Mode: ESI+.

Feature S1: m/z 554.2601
79.055 22
93.071 20
107.050 999 C7H7O+
137.060 27
145.101 30
173.096 21
191.107 29
233.117 26
251.128 110 C14H19O4+
269.138 103 C14H21O5+
Identity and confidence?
Best ion formula, uncertain: C27H40NO11+. Confidence 0.80. Collision energy 27.5.

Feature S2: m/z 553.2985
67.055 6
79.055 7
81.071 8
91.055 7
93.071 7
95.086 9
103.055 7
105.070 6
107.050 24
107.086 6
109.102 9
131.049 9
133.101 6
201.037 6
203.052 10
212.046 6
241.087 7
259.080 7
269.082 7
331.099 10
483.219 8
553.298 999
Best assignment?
Fragments with one fitting formula: 133.101 C10H13+, 131.049 C9H7O+, 109.102 C8H13+, 107.086 C8H11+, 107.050 C7H7O+, 105.070 C8H9+, 103.055 C8H7+, 95.086 C7H11+, 93.071 C7H9+, 91.055 C7H7+, 81.071 C6H9+, 79.055 C6H7+. Often a marker: 91.055 (benzyl or tropylium); isomers are possible. No confident formula. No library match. Collision energy 27.5.

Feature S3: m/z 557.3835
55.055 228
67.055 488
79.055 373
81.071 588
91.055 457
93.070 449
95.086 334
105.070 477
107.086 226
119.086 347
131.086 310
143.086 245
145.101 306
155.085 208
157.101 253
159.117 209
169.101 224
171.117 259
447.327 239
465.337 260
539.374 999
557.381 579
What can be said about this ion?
Mass differences fit H2O to 539.374. Fragments with one fitting formula: 171.117 C13H15+, 169.101 C13H13+, 157.101 C12H13+, 145.101 C11H13+, 143.086 C11H11+, 131.086 C10H11+, 119.086 C9H11+, 107.086 C8H11+, 105.070 C8H9+, 95.086 C7H11+, 93.070 C7H9+, 91.055 C7H7+, 81.071 C6H9+, 79.055 C6H7+. Often a marker: 91.055 (benzyl or tropylium); isomers are possible. No confident formula. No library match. Collision energy 27.5.

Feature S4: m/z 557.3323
55.055 418 C4H7+
67.055 167 C5H7+
69.034 227 C4H5O+
69.071 441 C5H9+
81.071 545 C6H9+
83.050 470 C5H7O+
83.086 249 C6H11+
85.029 382 C4H5O2+
93.070 176 C7H9+
95.086 509 C7H11+
97.029 146 C5H5O2+
105.070 135 C8H9+
107.050 376 C7H7O+
107.086 253 C8H11+
109.029 171 C6H5O2+
109.102 301 C8H13+
111.081 188 C7H11O+
121.102 153 C9H13+
123.117 156 C9H15+
127.039 232 C6H7O3+
291.268 999 C20H35O+
309.281 153
What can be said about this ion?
Likely formula C29H48O10 ([M+H]+, ion C29H49O10+). Confidence 0.85. Collision energy 27.5.

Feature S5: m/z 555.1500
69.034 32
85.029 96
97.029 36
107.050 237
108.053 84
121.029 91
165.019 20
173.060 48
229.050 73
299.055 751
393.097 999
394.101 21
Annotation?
Likely formula C28H26O12 ([M+H]+, ion C28H27O12+). Collision energy 27.5.

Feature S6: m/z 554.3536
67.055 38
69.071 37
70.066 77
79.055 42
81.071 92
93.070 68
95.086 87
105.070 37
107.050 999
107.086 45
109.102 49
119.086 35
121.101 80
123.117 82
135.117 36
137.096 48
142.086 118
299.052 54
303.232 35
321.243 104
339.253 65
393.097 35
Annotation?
Fragments with one fitting formula: 142.086 C7H12NO2+, 123.117 C9H15+, 121.101 C9H13+, 107.050 C7H7O+, 95.086 C7H11+, 93.070 C7H9+, 81.071 C6H9+. No confident formula. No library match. Collision energy 27.5.

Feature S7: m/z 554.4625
55.055 27
57.071 324 C4H9+
69.071 45 C5H9+
71.086 270 C5H11+
73.066 72 C4H9O+
81.070 32
83.086 55 C6H11+
85.102 140 C6H13+
87.045 38
89.060 999
97.102 71 C7H13+
99.117 35
107.070 24
111.118 25
117.091 48 C6H13O2+
133.086 553
177.112 183
221.139 49
299.293 58
327.201 108
343.324 30
537.437 85 C29H61O8+
Which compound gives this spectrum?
[M+NH4]+ of C29H60O8; a weak lead is CCCCCCCCCCCCCCCOCCOCCOCCOCCOCCOCCOCCO or something close to it. Confidence 0.65. Collision energy 27.5.
Candidates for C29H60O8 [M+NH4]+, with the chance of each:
  CCCCCCCCCCCCCCCOCCOCCOCCOCCOCCOCCOCCO 0.65
  other 0.35

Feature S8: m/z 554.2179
91.055 441 C7H7+
93.071 113 C7H9+
103.055 112 C8H7+
107.050 98 C7H7O+
119.050 273 C8H7O+
121.065 967 C8H9O+
137.060 310 C8H9O2+
138.091 109 C8H12NO+
151.040 135 C8H7O3+
151.076 999 C9H11O2+
164.071 331 C9H10NO2+
181.065 136 C13H9O+
225.091 99 C15H13O2+
235.075 103 C16H11O2+
237.091 214 C16H13O2+
241.086 639 C15H13O3+
253.086 134 C16H13O3+
265.086 349 C17H13O3+
267.102 490 C17H15O3+
389.139 125 C24H21O5+
391.154 381
417.134 901 C25H21O6+
Which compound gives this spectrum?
[M+H]+ of C33H31NO7; probably moupilonin, COc1cc(C2Oc3cc(OC)c4c(c3C2C(=O)NCCc2ccc(O)cc2)CCc2cc(O)ccc2-4)ccc1O or a near isomer. Confidence 0.86. Collision energy 27.5.
Candidates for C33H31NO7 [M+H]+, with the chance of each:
  moupilonin, COc1cc(C2Oc3cc(OC)c4c(c3C2C(=O)NCCc2ccc(O)cc2)CCc2cc(O)ccc2-4)ccc1O 0.41
  other 0.59

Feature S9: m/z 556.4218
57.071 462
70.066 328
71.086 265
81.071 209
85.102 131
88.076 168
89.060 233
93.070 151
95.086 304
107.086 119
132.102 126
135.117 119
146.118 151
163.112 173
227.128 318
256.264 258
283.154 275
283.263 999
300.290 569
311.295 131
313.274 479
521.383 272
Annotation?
Fragments with one fitting formula: 163.112 C11H15O+, 146.118 C7H16NO2+, 135.117 C10H15+, 132.102 C6H14NO2+, 107.086 C8H11+, 95.086 C7H11+, 93.070 C7H9+, 89.060 C4H9O2+, 88.076 C4H10NO+, 85.102 C6H13+, 81.071 C6H9+. Often a marker: 89.060 (polyethylene glycol unit); isomers are possible. No confident formula. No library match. Collision energy 27.5.

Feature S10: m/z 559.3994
55.055 272 C4H7+
67.055 884 C5H7+
69.071 196 C5H9+
79.055 984 C6H7+
81.071 848 C6H9+
91.055 622 C7H7+
93.070 999 C7H9+
95.050 186 C6H7O+
95.086 456 C7H11+
105.070 533 C8H9+
107.086 343 C8H11+
109.102 188 C8H13+
119.086 365 C9H11+
121.102 197 C9H13+
131.086 185 C10H11+
133.101 190 C10H13+
147.117 368 C11H15+
171.117 282 C13H15+
207.138 258 C13H19O2+
281.175 526 C16H25O4+
335.258 499 C21H35O3+
541.390 666 C34H53O5+
What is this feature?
Best ion formula, uncertain: C34H55O6+. Confidence 0.81. Collision energy 27.5.

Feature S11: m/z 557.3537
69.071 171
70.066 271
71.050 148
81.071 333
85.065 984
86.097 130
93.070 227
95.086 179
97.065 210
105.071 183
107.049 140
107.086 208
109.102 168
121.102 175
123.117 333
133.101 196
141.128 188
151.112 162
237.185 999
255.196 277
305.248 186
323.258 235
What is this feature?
Fragments with one fitting formula: 141.128 C9H17O+, 133.101 C10H13+, 123.117 C9H15+, 121.102 C9H13+, 109.102 C8H13+, 107.086 C8H11+, 107.049 C7H7O+, 105.071 C8H9+, 97.065 C6H9O+, 95.086 C7H11+, 93.070 C7H9+, 86.097 C5H12N+, 85.065 C5H9O+, 81.071 C6H9+, 70.066 C4H8N+, 69.071 C5H9+. Often a marker: 70.066 (proline immonium); isomers are possible. No confident formula. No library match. Collision energy 27.5.

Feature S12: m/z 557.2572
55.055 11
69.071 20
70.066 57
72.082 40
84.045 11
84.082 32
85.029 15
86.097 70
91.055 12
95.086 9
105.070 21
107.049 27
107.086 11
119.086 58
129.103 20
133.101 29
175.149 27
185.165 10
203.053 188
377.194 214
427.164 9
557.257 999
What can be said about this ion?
Mass differences fit C6H12O6 to 377.194. Fragments with one fitting formula: 133.101 C10H13+, 129.103 C6H13N2O+, 119.086 C9H11+, 107.086 C8H11+, 107.049 C7H7O+, 105.070 C8H9+, 86.097 C5H12N+, 85.029 C4H5O2+, 84.082 C5H10N+, 69.071 C5H9+. Often a marker: 86.097 (leucine or isoleucine immonium); isomers are possible. No confident formula. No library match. Collision energy 27.5.

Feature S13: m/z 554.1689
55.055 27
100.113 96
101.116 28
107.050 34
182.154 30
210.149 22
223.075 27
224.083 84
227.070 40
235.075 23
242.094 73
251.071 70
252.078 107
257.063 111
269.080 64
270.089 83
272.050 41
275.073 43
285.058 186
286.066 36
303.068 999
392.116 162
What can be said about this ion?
Mass differences fit C6H10O5 to 392.116. Fragments with one fitting formula: 100.113 C6H14N+. No confident formula. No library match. Collision energy 27.5.

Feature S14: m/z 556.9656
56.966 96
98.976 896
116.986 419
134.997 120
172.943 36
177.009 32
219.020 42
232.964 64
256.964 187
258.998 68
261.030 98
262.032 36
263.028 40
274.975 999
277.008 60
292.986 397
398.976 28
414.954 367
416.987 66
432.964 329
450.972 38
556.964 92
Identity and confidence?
Reads as inorganic or metal-containing ion. Confidence 0.80. Collision energy 27.5.

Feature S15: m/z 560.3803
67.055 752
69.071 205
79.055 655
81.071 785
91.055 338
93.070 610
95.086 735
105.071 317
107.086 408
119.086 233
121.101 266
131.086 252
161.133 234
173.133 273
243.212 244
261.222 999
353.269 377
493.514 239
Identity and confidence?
Fragments with one fitting formula: 173.133 C13H17+, 161.133 C12H17+, 131.086 C10H11+, 119.086 C9H11+, 107.086 C8H11+, 105.071 C8H9+, 95.086 C7H11+, 93.070 C7H9+, 91.055 C7H7+, 81.071 C6H9+, 79.055 C6H7+, 69.071 C5H9+. Often a marker: 91.055 (benzyl or tropylium); isomers are possible. No confident formula. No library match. Collision energy 27.5.

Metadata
Organism listed for the study: Bletilla striata
Mass spectrometer: Q Exactive
Study: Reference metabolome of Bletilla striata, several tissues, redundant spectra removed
